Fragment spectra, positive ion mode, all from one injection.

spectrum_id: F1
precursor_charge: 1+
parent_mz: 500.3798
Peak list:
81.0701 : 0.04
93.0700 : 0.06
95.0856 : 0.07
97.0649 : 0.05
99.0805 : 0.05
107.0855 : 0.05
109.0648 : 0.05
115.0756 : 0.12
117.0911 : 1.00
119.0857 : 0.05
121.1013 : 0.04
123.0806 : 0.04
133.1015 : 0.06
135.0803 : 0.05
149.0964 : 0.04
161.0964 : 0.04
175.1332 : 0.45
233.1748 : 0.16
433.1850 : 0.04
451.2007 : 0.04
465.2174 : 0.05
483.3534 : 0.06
Likely PPG (8), CC(O)COC(C)COC(C)COC(C)COC(C)COC(C)COC(C)COC(C)CO (C24H50O9, [M+NH4]+). Class: Organooxygen compounds. Retention time: 7.9 min.
Assigned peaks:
  81.0701: C6H9+
  93.0700: C7H9+
  95.0856: C7H11+
  97.0649: C6H9O+
  99.0805: C6H11O+
  107.0855: C8H11+
  109.0648: C7H9O+
  115.0756: C6H11O2+
  117.0911: C6H13O2+
  119.0857: C9H11+
  121.1013: C9H13+
  123.0806: C8H11O+
  133.1015: C10H13+
  135.0803: C9H11O+
  149.0964: C10H13O+
  161.0964: C11H13O+
  175.1332: C9H19O3+
  233.1748: C12H25O4+
  483.3534: C24H51O9+
Structure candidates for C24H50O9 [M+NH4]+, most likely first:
  PPG (8), CC(O)COC(C)COC(C)COC(C)COC(C)COC(C)COC(C)COC(C)CO, p=0.72
  OCCCOCCCOCCCOCCCOCCCOCCCOCCCOCCCO, p=0.05
  CC(O)COC(C)COC(C)COC(C)COCC(C)OCC(C)OCC(C)OCC(C)O, p=0.04
  none of these, p=0.19

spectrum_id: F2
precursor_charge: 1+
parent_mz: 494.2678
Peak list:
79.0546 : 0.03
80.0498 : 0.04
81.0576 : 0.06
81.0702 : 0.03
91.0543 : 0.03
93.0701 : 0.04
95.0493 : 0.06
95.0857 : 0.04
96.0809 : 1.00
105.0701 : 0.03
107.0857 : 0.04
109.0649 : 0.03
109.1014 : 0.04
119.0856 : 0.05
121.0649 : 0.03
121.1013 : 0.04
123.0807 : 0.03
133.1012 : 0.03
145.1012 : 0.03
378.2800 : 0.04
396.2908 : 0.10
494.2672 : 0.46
Candidate ion formulas, none certain: C26H41NO6P+, score 0.13. Neutral losses: H3PO4 to 396.2908. Low-mass fragments fit 96.0809 C6H10N+, 95.0493 C6H7O+. Retention time: 7.9 min.

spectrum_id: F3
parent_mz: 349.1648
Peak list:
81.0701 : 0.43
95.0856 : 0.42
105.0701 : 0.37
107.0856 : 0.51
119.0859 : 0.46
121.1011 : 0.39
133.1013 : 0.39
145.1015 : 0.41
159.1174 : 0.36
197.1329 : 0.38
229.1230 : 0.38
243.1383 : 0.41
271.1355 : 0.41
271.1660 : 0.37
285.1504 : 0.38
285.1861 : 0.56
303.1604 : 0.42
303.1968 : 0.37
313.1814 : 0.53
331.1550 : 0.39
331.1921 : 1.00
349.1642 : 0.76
Ion formula C19H25O6+; adduct and structure open. Retention time: 7.9 min.
Assigned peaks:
  81.0701: C6H9+
  95.0856: C7H11+
  105.0701: C8H9+
  107.0856: C8H11+
  119.0859: C9H11+
  121.1011: C9H13+
  133.1013: C10H13+
  145.1015: C11H13+
  159.1174: C12H15+
  197.1329: C15H17+
  229.1230: C15H17O2+
  243.1383: C16H19O2+
  331.1550: C19H23O5+
  349.1642: C19H25O6+ precursor

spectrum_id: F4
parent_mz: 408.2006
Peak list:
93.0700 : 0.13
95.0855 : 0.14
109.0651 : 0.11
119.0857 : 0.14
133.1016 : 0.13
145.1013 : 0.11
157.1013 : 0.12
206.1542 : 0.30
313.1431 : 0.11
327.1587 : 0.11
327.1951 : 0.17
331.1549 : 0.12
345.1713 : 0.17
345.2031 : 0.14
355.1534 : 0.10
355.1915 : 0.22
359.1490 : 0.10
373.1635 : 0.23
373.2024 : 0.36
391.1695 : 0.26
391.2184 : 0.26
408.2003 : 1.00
Ion formula C21H30NO7+; adduct and structure open. A better scan would help confirm this. Retention time: 8.0 min.
Assigned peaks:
  93.0700: C7H9+
  95.0855: C7H11+
  109.0651: C7H9O+
  119.0857: C9H11+
  133.1016: C10H13+
  145.1013: C11H13+
  157.1013: C12H13+
  206.1542: C13H20NO+
  313.1431: C19H21O4+
  327.1587: C20H23O4+
  331.1549: C19H23O5+
  355.1534: C21H23O5+
  359.1490: C20H23O6+
  408.2003: C21H30NO7+ precursor

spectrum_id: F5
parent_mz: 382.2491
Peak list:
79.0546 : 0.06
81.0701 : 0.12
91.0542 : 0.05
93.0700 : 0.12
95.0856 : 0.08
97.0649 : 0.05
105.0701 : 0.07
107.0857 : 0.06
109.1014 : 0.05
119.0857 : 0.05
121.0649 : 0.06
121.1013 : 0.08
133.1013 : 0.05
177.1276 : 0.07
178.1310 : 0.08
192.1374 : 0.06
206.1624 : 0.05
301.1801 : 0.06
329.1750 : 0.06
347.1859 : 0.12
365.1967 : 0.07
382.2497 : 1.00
Low-mass fragments fit 133.1013 C10H13+, 121.1013 C9H13+, 121.0649 C8H9O+, 119.0857 C9H11+, 109.1014 C8H13+, 107.0857 C8H11+, 105.0701 C8H9+, 97.0649 C6H9O+, 95.0856 C7H11+, 93.0700 C7H9+, 91.0542 C7H7+, 81.0701 C6H9+, 79.0546 C6H7+. Possible markers: 91.0542 (benzyl or tropylium). Retention time: 8.0 min.

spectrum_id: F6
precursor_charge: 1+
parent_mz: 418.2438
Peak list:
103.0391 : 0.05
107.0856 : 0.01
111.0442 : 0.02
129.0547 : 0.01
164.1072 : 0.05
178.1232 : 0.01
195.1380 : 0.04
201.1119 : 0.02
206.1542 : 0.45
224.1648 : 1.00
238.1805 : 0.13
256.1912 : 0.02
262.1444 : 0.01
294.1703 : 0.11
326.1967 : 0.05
Best ion formula, uncertain: C20H36NO8+. Retention time: 8.0 min.
Assigned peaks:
  103.0391: C4H7O3+
  164.1072: C10H14NO+
  195.1380: C12H19O2+
  206.1542: C13H20NO+
  224.1648: C13H22NO2+
  238.1805: C14H24NO2+
  326.1967: C17H28NO5+

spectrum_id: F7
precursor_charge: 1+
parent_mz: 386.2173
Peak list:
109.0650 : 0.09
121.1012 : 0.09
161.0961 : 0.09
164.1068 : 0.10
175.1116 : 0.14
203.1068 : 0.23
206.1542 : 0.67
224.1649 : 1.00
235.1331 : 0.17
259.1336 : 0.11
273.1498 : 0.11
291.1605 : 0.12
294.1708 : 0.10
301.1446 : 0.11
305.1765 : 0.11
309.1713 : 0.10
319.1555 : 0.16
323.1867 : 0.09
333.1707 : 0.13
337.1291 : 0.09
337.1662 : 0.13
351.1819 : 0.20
C19H32NO7+; most likely C19H31NO7 as [M+H]+. No structure assigned. Retention time: 8.0 min.
Assigned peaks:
  109.0650: C7H9O+
  121.1012: C9H13+
  161.0961: C11H13O+
  164.1068: C10H14NO+
  175.1116: C12H15O+
  203.1068: C13H15O2+
  206.1542: C13H20NO+
  224.1649: C13H22NO2+
  235.1331: C14H19O3+
  259.1336: C16H19O3+
  294.1708: C16H24NO4+
  301.1446: C18H21O4+
  333.1707: C19H25O5+

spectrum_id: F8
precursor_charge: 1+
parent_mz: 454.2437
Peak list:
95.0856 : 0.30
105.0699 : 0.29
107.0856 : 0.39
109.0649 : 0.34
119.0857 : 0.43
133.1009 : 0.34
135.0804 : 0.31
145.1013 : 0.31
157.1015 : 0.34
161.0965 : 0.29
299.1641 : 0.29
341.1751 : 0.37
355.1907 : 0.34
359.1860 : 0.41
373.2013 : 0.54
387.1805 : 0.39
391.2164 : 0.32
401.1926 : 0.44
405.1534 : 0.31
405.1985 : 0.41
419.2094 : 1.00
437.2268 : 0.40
C23H36NO8+; most likely C23H32O8 as [M+NH4]+. No structure assigned. Retention time: 8.0 min.
Assigned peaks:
  95.0856: C7H11+
  105.0699: C8H9+
  107.0856: C8H11+
  109.0649: C7H9O+
  119.0857: C9H11+
  133.1009: C10H13+
  135.0804: C9H11O+
  145.1013: C11H13+
  157.1015: C12H13+
  161.0965: C11H13O+
  341.1751: C21H25O4+
  355.1907: C22H27O4+
  359.1860: C21H27O5+
  373.2013: C22H29O5+
  387.1805: C22H27O6+

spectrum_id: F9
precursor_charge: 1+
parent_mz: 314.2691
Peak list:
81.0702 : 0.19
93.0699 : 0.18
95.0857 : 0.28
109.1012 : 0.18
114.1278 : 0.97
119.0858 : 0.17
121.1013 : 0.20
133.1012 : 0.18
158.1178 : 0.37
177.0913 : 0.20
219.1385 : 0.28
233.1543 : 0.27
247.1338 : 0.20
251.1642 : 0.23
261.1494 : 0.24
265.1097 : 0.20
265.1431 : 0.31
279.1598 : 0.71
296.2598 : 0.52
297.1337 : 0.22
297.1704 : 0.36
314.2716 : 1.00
Neutral losses: H2O to 296.2598. Low-mass fragments fit 158.1178 C8H16NO2+, 114.1278 C7H16N+, 109.1012 C8H13+, 95.0857 C7H11+, 93.0699 C7H9+, 81.0702 C6H9+. Retention time: 8.1 min.

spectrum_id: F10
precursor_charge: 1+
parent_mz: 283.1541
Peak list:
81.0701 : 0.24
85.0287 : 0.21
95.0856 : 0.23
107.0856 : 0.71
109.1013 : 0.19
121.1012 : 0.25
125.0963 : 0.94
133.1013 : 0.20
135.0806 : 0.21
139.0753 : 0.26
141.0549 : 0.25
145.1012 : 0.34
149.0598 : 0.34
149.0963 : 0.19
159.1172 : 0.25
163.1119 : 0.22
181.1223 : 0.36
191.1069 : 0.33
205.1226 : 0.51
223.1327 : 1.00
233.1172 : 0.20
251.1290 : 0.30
C15H23O5+; most likely C15H22O5 as [M+H]+. No structure assigned. Retention time: 8.1 min.
Assigned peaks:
  81.0701: C6H9+
  85.0287: C4H5O2+
  95.0856: C7H11+
  107.0856: C8H11+
  109.1013: C8H13+
  121.1012: C9H13+
  125.0963: C8H13O+
  133.1013: C10H13+
  135.0806: C9H11O+
  139.0753: C8H11O2+
  141.0549: C7H9O3+
  145.1012: C11H13+
  149.0598: C9H9O2+
  149.0963: C10H13O+
  159.1172: C12H15+
  163.1119: C11H15O+
  181.1223: C11H17O2+
  191.1069: C12H15O2+
  205.1226: C13H17O2+
  223.1327: C13H19O3+
  233.1172: C14H17O3+
  251.1290: C14H19O4+

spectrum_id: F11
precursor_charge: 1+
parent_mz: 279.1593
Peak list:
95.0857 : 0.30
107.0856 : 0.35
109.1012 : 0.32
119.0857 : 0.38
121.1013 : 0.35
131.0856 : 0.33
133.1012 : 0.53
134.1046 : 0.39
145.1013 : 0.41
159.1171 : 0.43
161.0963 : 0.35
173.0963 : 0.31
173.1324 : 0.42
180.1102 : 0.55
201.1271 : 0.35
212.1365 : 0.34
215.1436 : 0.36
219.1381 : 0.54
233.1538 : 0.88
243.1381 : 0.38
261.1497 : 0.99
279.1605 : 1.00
C16H23O4+; most likely C16H22O4 as [M+H]+. No structure assigned. Retention time: 8.1 min.
Assigned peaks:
  95.0857: C7H11+
  107.0856: C8H11+
  109.1012: C8H13+
  119.0857: C9H11+
  121.1013: C9H13+
  131.0856: C10H11+
  133.1012: C10H13+
  145.1013: C11H13+
  159.1171: C12H15+
  161.0963: C11H13O+
  173.0963: C12H13O+
  173.1324: C13H17+
  201.1271: C14H17O+
  215.1436: C15H19O+
  219.1381: C14H19O2+
  233.1538: C15H21O2+
  243.1381: C16H19O2+
  261.1497: C16H21O3+
  279.1605: C16H23O4+ precursor

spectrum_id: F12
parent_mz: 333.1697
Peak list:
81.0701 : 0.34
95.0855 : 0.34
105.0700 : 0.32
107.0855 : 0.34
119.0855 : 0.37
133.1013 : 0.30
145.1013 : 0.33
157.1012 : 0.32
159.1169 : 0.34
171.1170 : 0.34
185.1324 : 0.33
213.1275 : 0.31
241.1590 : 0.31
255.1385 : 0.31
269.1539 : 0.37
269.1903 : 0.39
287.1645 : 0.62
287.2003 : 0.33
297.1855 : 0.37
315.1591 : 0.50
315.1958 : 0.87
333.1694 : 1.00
Ion formula C19H25O5+; adduct and structure open. Retention time: 8.1 min.
Assigned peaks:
  81.0701: C6H9+
  95.0855: C7H11+
  105.0700: C8H9+
  107.0855: C8H11+
  119.0855: C9H11+
  133.1013: C10H13+
  145.1013: C11H13+
  157.1012: C12H13+
  159.1169: C12H15+
  171.1170: C13H15+
  185.1324: C14H17+
  213.1275: C15H17O+
  241.1590: C17H21O+
  255.1385: C17H19O2+
  269.1539: C18H21O2+
  287.1645: C18H23O3+
  315.1591: C19H23O4+
  333.1694: C19H25O5+ precursor

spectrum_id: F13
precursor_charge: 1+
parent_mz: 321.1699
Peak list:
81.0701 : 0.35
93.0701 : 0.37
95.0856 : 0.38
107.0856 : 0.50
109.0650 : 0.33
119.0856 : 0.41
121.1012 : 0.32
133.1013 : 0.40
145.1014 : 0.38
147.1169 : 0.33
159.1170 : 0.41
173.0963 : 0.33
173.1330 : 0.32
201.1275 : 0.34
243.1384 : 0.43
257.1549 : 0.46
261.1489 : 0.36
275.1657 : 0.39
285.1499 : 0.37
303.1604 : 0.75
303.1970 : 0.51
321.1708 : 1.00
C18H25O5+; most likely C18H24O5 as [M+H]+. No structure assigned. Retention time: 8.2 min.
Assigned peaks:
  81.0701: C6H9+
  93.0701: C7H9+
  95.0856: C7H11+
  107.0856: C8H11+
  109.0650: C7H9O+
  119.0856: C9H11+
  121.1012: C9H13+
  133.1013: C10H13+
  145.1014: C11H13+
  147.1169: C11H15+
  159.1170: C12H15+
  173.0963: C12H13O+
  173.1330: C13H17+
  201.1275: C14H17O+
  243.1384: C16H19O2+
  261.1489: C16H21O3+
  321.1708: C18H25O5+ precursor

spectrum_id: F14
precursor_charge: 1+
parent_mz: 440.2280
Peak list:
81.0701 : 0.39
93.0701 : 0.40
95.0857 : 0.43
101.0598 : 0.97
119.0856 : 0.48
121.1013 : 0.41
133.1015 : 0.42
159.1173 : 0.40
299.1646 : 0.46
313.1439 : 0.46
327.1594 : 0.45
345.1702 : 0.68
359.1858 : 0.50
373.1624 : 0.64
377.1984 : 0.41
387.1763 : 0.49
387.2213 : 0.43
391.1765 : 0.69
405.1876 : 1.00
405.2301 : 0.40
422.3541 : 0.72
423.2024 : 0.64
C22H34NO8+; most likely C22H30O8 as [M+NH4]+. No structure assigned. Retention time: 8.2 min.
Assigned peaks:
  81.0701: C6H9+
  93.0701: C7H9+
  95.0857: C7H11+
  101.0598: C5H9O2+
  119.0856: C9H11+
  121.1013: C9H13+
  133.1015: C10H13+
  159.1173: C12H15+
  299.1646: C19H23O3+
  313.1439: C19H21O4+
  327.1594: C20H23O4+
  345.1702: C20H25O5+
  359.1858: C21H27O5+
  391.1765: C21H27O7+
  423.2024: C22H31O8+

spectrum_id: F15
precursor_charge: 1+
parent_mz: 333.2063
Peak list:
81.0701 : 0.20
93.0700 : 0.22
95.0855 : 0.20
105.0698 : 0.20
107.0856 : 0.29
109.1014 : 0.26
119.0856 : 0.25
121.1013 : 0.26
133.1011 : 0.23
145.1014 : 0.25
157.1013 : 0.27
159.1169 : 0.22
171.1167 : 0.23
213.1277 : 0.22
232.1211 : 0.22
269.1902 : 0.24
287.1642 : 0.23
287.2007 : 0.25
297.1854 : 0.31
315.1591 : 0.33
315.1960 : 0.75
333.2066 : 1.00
C20H29O4+; most likely C20H28O4 as [M+H]+. No structure assigned. Retention time: 8.3 min.
Assigned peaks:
  81.0701: C6H9+
  93.0700: C7H9+
  95.0855: C7H11+
  105.0698: C8H9+
  107.0856: C8H11+
  109.1014: C8H13+
  119.0856: C9H11+
  121.1013: C9H13+
  133.1011: C10H13+
  145.1014: C11H13+
  157.1013: C12H13+
  159.1169: C12H15+
  171.1167: C13H15+
  213.1277: C15H17O+
  269.1902: C19H25O+
  287.1642: C18H23O3+
  287.2007: C19H27O2+
  297.1854: C20H25O2+
  315.1960: C20H27O3+
  333.2066: C20H29O4+ precursor

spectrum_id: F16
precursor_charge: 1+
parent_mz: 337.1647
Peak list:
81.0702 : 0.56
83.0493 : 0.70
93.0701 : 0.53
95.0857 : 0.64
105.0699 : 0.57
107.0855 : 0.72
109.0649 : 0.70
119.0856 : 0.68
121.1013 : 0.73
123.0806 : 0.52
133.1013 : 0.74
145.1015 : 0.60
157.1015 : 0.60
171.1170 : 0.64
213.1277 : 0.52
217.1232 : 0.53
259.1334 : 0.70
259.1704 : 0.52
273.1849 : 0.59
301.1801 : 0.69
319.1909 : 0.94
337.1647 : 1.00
Best ion formula, uncertain: C18H25O6+. Retention time: 8.3 min.
Assigned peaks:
  81.0702: C6H9+
  83.0493: C5H7O+
  93.0701: C7H9+
  95.0857: C7H11+
  105.0699: C8H9+
  107.0855: C8H11+
  109.0649: C7H9O+
  119.0856: C9H11+
  121.1013: C9H13+
  123.0806: C8H11O+
  133.1013: C10H13+
  145.1015: C11H13+
  157.1015: C12H13+
  171.1170: C13H15+
  213.1277: C15H17O+
  217.1232: C14H17O2+
  259.1334: C16H19O3+
  259.1704: C17H23O2+
  337.1647: C18H25O6+ precursor

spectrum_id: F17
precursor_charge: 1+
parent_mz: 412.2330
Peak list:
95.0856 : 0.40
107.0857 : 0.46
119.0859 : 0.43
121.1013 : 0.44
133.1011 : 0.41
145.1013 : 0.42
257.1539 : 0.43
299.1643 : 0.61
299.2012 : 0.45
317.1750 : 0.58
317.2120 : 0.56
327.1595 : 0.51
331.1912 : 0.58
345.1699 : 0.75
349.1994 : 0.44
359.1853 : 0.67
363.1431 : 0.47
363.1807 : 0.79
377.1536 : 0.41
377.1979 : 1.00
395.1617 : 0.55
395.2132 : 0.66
C21H34NO7+; most likely C21H30O7 as [M+NH4]+. No structure assigned. Retention time: 8.3 min.
Assigned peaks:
  95.0856: C7H11+
  107.0857: C8H11+
  119.0859: C9H11+
  121.1013: C9H13+
  133.1011: C10H13+
  145.1013: C11H13+
  299.1643: C19H23O3+
  299.2012: C20H27O2+
  317.1750: C19H25O4+
  317.2120: C20H29O3+
  327.1595: C20H23O4+
  331.1912: C20H27O4+
  345.1699: C20H25O5+
  359.1853: C21H27O5+
  363.1807: C20H27O6+

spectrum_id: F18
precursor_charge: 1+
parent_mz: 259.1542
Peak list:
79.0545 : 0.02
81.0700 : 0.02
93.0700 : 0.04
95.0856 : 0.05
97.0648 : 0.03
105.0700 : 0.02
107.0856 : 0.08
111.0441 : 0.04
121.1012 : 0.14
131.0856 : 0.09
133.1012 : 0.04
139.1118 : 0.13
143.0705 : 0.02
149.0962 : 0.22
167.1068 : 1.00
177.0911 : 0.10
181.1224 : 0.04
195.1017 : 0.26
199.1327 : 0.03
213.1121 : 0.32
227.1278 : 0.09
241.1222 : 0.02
Tentatively dimethyl 4-oxoundecanedioate, COC(=O)CCCCCCC(=O)CCC(=O)OC or a related isomer (C13H22O5, [M+H]+). Retention time: 8.3 min.
Assigned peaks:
  95.0856: C7H11+
  107.0856: C8H11+
  111.0441: C6H7O2+
  121.1012: C9H13+
  131.0856: C10H11+
  133.1012: C10H13+
  139.1118: C9H15O+
  149.0962: C10H13O+
  167.1068: C10H15O2+
  177.0911: C11H13O2+
  181.1224: C11H17O2+
  195.1017: C11H15O3+
  213.1121: C11H17O4+
  227.1278: C12H19O4+
Structure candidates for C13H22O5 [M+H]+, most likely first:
  dimethyl 4-oxoundecanedioate, COC(=O)CCCCCCC(=O)CCC(=O)OC, p=0.14
  none of these, p=0.86

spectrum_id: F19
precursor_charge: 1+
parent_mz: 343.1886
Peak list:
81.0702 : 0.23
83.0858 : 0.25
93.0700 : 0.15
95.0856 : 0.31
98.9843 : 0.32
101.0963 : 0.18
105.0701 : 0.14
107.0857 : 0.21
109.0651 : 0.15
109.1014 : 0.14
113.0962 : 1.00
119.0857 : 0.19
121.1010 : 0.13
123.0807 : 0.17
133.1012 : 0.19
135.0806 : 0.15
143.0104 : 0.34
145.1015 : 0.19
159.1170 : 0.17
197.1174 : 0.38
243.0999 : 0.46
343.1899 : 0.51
Best ion formula, uncertain: C14H32O7P+. Retention time: 8.4 min.
Assigned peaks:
  81.0702: C6H9+
  83.0858: C6H11+
  93.0700: C7H9+
  95.0856: C7H11+
  98.9843: H4O4P+
  101.0963: C6H13O+
  105.0701: C8H9+
  107.0857: C8H11+
  109.0651: C7H9O+
  109.1014: C8H13+
  113.0962: C7H13O+
  119.0857: C9H11+
  121.1010: C9H13+
  123.0807: C8H11O+
  133.1012: C10H13+
  135.0806: C9H11O+
  143.0104: C2H8O5P+
  145.1015: C11H13+
  159.1170: C12H15+
  197.1174: C11H17O3+
  243.0999: C8H20O6P+
  343.1899: C14H32O7P+ precursor

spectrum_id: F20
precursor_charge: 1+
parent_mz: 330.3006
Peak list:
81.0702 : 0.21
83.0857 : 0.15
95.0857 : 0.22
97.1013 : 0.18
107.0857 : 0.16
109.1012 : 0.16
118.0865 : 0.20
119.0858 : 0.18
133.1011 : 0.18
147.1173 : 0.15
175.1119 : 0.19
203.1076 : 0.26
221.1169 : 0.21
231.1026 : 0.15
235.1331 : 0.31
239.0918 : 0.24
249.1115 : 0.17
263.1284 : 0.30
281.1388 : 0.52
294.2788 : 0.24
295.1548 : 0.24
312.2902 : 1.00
Neutral losses: H2O to 312.2902, 2 H2O to 294.2788. Low-mass fragments fit 119.0858 C9H11+, 118.0865 C5H12NO2+, 109.1012 C8H13+, 107.0857 C8H11+, 97.1013 C7H13+, 95.0857 C7H11+, 83.0857 C6H11+, 81.0702 C6H9+. Retention time: 8.4 min.

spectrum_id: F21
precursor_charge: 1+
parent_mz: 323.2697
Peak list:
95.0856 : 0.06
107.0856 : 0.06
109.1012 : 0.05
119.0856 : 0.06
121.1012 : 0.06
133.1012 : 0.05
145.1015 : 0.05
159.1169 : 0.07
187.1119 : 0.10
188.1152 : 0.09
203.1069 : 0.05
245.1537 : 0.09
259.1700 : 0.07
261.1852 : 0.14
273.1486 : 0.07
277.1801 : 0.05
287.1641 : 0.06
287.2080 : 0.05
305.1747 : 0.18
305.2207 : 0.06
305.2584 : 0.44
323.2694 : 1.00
Best ion formula, uncertain: C19H35N2O2+. Retention time: 8.4 min.

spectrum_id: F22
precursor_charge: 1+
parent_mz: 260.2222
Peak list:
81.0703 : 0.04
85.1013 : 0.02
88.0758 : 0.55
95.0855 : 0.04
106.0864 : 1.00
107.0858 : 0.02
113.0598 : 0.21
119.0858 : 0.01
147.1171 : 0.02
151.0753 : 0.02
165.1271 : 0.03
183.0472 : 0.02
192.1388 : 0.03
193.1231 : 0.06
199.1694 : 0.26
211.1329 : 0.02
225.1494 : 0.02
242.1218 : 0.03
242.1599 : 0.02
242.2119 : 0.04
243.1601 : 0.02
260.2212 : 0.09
[M+H]+ of C14H29NO3; best candidate, uncertain: N,N-bis(2-hydroxyethyl)decanamide, CCCCCCCCCC(=O)N(CCO)CCO. Retention time: 8.5 min.
Assigned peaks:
  88.0758: C4H10NO+
  106.0864: C4H12NO2+
  113.0598: C6H9O2+
  199.1694: C12H23O2+
  260.2212: C14H30NO3+ precursor
Structure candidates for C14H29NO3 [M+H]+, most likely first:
  N,N-bis(2-hydroxyethyl)decanamide, CCCCCCCCCC(=O)N(CCO)CCO, p=0.57
  none of these, p=0.43

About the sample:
Source given for the study: environmental samples
Mass spectrometer: Q Exactive
Study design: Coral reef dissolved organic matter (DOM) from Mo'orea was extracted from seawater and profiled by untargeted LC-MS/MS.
Setting: coral reef, Mo'orea
Material: seawater DOM (PPL extract)
Method: Q Exactive LC-MS/MS, PPL extract
Title: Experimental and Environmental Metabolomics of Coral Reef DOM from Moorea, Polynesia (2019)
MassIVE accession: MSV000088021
